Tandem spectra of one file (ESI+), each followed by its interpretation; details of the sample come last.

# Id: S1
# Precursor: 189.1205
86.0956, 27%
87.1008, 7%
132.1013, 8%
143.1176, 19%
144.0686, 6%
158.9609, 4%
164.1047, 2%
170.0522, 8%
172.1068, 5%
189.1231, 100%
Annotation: Losses from the precursor: CH2O2 to 143.1176. Observed at 0.8 min.

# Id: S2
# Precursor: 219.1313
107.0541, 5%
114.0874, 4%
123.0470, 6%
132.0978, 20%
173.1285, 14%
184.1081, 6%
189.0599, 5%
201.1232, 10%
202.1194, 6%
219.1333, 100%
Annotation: Ion formula probably C9H19N2O4+. Observed at 0.9 min.

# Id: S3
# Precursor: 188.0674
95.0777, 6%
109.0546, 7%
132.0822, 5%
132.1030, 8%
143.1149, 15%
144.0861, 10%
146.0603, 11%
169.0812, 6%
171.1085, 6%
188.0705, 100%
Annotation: Ion formula probably C11H10NO2+. Another ion of the same compound would help confirm this. Observed at 1.1 min.

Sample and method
Organism: Mus musculus
MS platform: maXis
Preparation in this study: Mouse samples and SA113 culture extracts (EtOAc/CHCl3 or MeOH) analysed by LC-MS on a maXis qTOF instrument.
Sample: group: G1
Study: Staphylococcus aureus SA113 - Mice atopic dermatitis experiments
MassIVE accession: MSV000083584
